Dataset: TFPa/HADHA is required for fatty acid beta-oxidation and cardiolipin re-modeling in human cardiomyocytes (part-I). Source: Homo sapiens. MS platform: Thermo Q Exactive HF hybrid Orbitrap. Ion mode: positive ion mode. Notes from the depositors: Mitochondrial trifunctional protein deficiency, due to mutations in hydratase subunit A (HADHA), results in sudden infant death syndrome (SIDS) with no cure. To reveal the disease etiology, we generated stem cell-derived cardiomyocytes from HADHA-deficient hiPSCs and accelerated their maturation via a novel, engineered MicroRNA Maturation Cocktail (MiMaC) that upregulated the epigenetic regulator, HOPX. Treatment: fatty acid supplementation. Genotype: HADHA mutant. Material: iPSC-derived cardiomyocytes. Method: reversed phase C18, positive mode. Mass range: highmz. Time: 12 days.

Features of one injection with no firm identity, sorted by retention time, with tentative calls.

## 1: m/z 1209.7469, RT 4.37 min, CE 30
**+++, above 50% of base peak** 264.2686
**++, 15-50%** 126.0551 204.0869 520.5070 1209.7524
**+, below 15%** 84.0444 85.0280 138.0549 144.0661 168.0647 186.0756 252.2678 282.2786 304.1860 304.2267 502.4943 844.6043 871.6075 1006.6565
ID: Tentatively GA1 d18:1/16:0, CCCCCCCCCCCCCC=CC(O)C(COC1OC(CO)C(OC2OC(CO)C(OC3OC(CO)C(O)C(OC4OC(CO)C(O)C(O)C4O)C3NC(C)=O)C(O)C2O)C(O)C1O)NC(=O)CCCCCCCCCCCCCCC or a related isomer (C60H110N2O23, [M+H-H2O]+). Likely class: Sphingolipids.
Annotated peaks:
84.0444 = C4H6NO+
126.0551 = C6H8NO2+
138.0549 = C7H8NO2+
144.0661 = C6H10NO3+
186.0756 = C8H12NO4+
204.0869 = C8H14NO5+
252.2678 = C17H34N+
264.2686 = C18H34N+
282.2786 = C18H36NO+
304.2267 = C19H30NO2+
1209.7524 = precursor

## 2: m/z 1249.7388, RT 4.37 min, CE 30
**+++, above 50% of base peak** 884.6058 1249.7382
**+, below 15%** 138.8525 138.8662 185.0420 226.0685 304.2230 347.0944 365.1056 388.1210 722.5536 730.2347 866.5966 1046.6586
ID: Tentatively CCCCCCCCCCCCCC=CC(O)C(COC1OC(CO)C(OC2OC(CO)C(OC3OC(CO)C(O)C(O)C3NC(C)=O)C(OC3OC(CO)C(O)C(O)C3O)C2O)C(O)C1O)NC(=O)CCCCCCCCCCCCCCC or a related isomer (C60H110N2O23, [M+Na]+). Likely class: Sphingolipids.
Annotated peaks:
226.0685 = C8H13NNaO5+
388.1210 = C14H23NNaO10+
1046.6586 = C52H97NNaO18+
1249.7382 = precursor

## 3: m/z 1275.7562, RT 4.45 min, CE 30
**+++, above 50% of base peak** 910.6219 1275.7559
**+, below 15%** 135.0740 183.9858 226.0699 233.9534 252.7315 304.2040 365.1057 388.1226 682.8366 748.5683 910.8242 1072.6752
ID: Ion C62H112N2NaO23+, likely [M+Na]+ of C62H112N2O23; structure open. Likely class: Sphingolipids.
Possible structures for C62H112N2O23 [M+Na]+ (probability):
Gb4Cer d18:1/18:1, CCCCCCC=CCCCCCCCCCC(=O)NC(COC1OC(CO)C(OC2OC(CO)C(OC3OC(CO)C(O)C(OC4OC(CO)C(O)C(O)C4NC(C)=O)C3O)C(O)C2O)C(O)C1O)C(O)C=CCCCCCCCCCCCCC: 0.08
iGb4Cer d18:1/18:1, CCCCCCCCC=CCCCCCCCC(=O)NC(COC1OC(CO)C(OC2OC(CO)C(O)C(OC3OC(CO)C(O)C(OC4OC(CO)C(O)C(O)C4NC(C)=O)C3O)C2O)C(O)C1O)C(O)C=CCCCCCCCCCCCCC: 0.08
other: 0.84
Annotated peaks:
304.2040 = C20H27NNa+
1072.6752 = C54H99NNaO18+
1275.7559 = precursor

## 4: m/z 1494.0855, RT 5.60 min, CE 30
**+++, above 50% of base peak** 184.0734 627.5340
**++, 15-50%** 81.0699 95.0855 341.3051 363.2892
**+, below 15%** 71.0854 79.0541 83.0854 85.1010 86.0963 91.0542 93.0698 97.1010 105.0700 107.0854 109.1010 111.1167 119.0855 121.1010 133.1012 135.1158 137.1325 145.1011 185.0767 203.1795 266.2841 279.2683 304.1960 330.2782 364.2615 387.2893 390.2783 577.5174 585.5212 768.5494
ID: By mass alone: 119.0855 C9H11+, 109.1010 C8H13+, 107.0854 C8H11+, 105.0700 C8H9+, 95.0855 C7H11+, 93.0698 C7H9+, 91.0542 C7H7+, 86.0963 C5H12N+, 83.0854 C6H11+, 81.0699 C6H9+, 79.0541 C6H7+, 71.0854 C5H11+.

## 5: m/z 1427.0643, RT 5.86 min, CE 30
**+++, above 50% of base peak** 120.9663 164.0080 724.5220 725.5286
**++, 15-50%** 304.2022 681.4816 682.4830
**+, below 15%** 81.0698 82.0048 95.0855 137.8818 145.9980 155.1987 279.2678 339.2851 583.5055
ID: By mass alone: 95.0855 C7H11+, 81.0698 C6H9+.

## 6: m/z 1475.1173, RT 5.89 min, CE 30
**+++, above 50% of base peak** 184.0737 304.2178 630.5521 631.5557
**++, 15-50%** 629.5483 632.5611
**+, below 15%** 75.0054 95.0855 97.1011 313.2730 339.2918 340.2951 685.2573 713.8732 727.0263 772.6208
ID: By mass alone: 97.1011 C7H13+, 95.0855 C7H11+.

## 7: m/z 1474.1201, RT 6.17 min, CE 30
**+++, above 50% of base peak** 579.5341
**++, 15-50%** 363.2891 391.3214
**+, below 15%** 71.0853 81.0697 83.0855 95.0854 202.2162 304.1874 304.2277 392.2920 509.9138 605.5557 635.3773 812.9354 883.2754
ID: By mass alone: 95.0854 C7H11+, 83.0855 C6H11+, 81.0697 C6H9+, 71.0853 C5H11+.

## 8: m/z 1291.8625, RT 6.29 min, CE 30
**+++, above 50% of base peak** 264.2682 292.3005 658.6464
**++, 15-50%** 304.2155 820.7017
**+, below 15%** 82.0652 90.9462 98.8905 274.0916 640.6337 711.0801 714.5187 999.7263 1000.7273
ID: Tentatively GM3 d18:1/26:1, CCCCCCCCC=CCCCCCCCCCCCCCCCC(=O)NC(COC1OC(CO)C(OC2OC(CO)C(O)C(OC3(C(=O)O)CC(O)C(NC(C)=O)C(C(O)C(O)CO)O3)C2O)C(O)C1O)C(O)C=CCCCCCCCCCCCCC or a related isomer (C67H122N2O21, [M+H]+).
Possible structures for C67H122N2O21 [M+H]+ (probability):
GM3 d20:1/24:1, CCCCCCCCC=CCCCCCCCCCCCCCC(=O)NC(COC1OC(CO)C(OC2OC(CO)C(O)C(OC3(C(=O)O)CC(O)C(NC(C)=O)C(C(O)C(O)CO)O3)C2O)C(O)C1O)C(O)C=CCCCCCCCCCCCCCCC: 0.30
GM3 d18:1/26:1, CCCCCCCCC=CCCCCCCCCCCCCCCCC(=O)NC(COC1OC(CO)C(OC2OC(CO)C(O)C(OC3(C(=O)O)CC(O)C(NC(C)=O)C(C(O)C(O)CO)O3)C2O)C(O)C1O)C(O)C=CCCCCCCCCCCCCC: 0.17
other: 0.53
Annotated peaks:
82.0652 = C5H8N+
264.2682 = C18H34N+
274.0916 = C11H16NO7+
292.3005 = C20H38N+
304.2155 = C18H28N2O2+•
820.7017 = C50H94NO7+
999.7263 = C51H103N2O16+
1000.7273 = C55H102NO14+

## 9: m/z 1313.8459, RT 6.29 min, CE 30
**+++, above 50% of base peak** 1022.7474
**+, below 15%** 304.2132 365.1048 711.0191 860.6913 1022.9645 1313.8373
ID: Tentatively GM3 d18:1/26:1, CCCCCCCCC=CCCCCCCCCCCCCCCCC(=O)NC(COC1OC(CO)C(OC2OC(CO)C(O)C(OC3(C(=O)O)CC(O)C(NC(C)=O)C(C(O)C(O)CO)O3)C2O)C(O)C1O)C(O)C=CCCCCCCCCCCCCC or a related isomer (C67H122N2O21, [M+Na]+). Another ion of the same compound would help confirm this.
Annotated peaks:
304.2132 = C15H30NO5+
860.6913 = C50H95NNaO8+
1313.8373 = precursor

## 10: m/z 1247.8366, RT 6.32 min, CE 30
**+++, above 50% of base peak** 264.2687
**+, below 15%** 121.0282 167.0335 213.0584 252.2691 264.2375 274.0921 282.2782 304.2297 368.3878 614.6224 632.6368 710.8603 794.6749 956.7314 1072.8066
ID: Tentatively GM3 d18:1/24:0, CCCCCCCCCCCCCC=CC(O)C(COC1OC(CO)C(OC2OC(CO)C(O)C(OC3(C(=O)O)CC(O)C(NC(C)=O)C(C(O)C(O)CO)O3)C2O)C(O)C1O)NC(=O)CCCCCCCCCCCCCCCCCCCCCCC or a related isomer (C65H120N2O21, [M+H-H2O]+). Likely class: Sphingolipids.
Possible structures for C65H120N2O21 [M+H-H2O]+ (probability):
GM3 d18:1/24:0, CCCCCCCCCCCCCC=CC(O)C(COC1OC(CO)C(OC2OC(CO)C(O)C(OC3(C(=O)O)CC(O)C(NC(C)=O)C(C(O)C(O)CO)O3)C2O)C(O)C1O)NC(=O)CCCCCCCCCCCCCCCCCCCCCCC: 0.53
other: 0.47
Annotated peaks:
252.2691 = C17H34N+
264.2687 = C18H34N+
274.0921 = C11H16NO7+
282.2782 = C18H36NO+

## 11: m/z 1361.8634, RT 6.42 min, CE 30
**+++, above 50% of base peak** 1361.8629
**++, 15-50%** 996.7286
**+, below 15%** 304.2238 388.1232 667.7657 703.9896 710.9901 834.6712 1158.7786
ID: Ion C68H126N2NaO23+, likely [M+Na]+ of C68H126N2O23; structure open.
Possible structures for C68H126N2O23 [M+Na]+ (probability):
iGb4Cer d18:1/24:0, CCCCCCCCCCCCCC=CC(O)C(COC1OC(CO)C(OC2OC(CO)C(O)C(OC3OC(CO)C(O)C(OC4OC(CO)C(O)C(O)C4NC(C)=O)C3O)C2O)C(O)C1O)NC(=O)CCCCCCCCCCCCCCCCCCCCCCC: 0.05
Gb4Cer d18:1/24:0, CCCCCCCCCCCCCC=CC(O)C(COC1OC(CO)C(OC2OC(CO)C(OC3OC(CO)C(O)C(OC4OC(CO)C(O)C(O)C4NC(C)=O)C3O)C(O)C2O)C(O)C1O)NC(=O)CCCCCCCCCCCCCCCCCCCCCCC: 0.05
other: 0.90
Annotated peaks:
304.2238 = C17H31NNaO2+
388.1232 = C16H22NO10+
996.7286 = C54H103NNaO13+
1361.8629 = precursor

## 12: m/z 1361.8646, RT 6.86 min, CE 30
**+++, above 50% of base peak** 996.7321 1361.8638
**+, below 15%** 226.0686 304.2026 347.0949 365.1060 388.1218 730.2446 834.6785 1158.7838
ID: Ion C68H126N2NaO23+, likely [M+Na]+ of C68H126N2O23; structure open.
Possible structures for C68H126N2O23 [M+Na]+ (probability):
iGb4Cer d18:1/24:0, CCCCCCCCCCCCCC=CC(O)C(COC1OC(CO)C(OC2OC(CO)C(O)C(OC3OC(CO)C(O)C(OC4OC(CO)C(O)C(O)C4NC(C)=O)C3O)C2O)C(O)C1O)NC(=O)CCCCCCCCCCCCCCCCCCCCCCC: 0.05
Gb4Cer d18:1/24:0, CCCCCCCCCCCCCC=CC(O)C(COC1OC(CO)C(OC2OC(CO)C(OC3OC(CO)C(O)C(OC4OC(CO)C(O)C(O)C4NC(C)=O)C3O)C(O)C2O)C(O)C1O)NC(=O)CCCCCCCCCCCCCCCCCCCCCCC: 0.05
other: 0.90
Annotated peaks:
226.0686 = C8H13NNaO5+
347.0949 = C12H20NaO10+
1158.7838 = C60H113NNaO18+
1361.8638 = precursor

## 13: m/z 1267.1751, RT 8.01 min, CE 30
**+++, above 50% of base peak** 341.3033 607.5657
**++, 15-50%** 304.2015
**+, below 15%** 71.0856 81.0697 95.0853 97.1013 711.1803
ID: Tentative composition C78H156NO10+. Another ion of the same compound would help confirm this. Some main peaks are unassigned, so the spectrum may be mixed.

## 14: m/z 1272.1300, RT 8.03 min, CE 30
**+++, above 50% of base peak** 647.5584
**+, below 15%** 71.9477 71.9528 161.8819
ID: Tentative composition C78H152NaO10+. A better scan would help confirm this. Some main peaks are unassigned, so the spectrum may be mixed.

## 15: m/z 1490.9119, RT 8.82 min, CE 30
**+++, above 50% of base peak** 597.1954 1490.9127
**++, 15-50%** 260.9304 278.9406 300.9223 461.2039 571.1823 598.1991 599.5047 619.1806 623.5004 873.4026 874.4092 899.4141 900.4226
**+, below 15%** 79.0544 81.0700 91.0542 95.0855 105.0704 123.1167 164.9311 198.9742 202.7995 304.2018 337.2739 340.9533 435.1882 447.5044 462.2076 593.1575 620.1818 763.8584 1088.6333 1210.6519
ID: By mass alone: 123.1167 C9H15+, 105.0704 C8H9+, 95.0855 C7H11+, 91.0542 C7H7+, 81.0700 C6H9+, 79.0544 C6H7+. The spectrum may be mixed.

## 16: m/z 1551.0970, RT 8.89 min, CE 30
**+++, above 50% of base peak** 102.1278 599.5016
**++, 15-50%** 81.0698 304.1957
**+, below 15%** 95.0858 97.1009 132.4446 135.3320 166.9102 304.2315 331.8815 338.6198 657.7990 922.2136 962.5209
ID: Tentative composition C87H158NO17P2+. A better scan would help confirm this.
Annotated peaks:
81.0698 = C6H9+
95.0858 = C7H11+
97.1009 = C7H13+
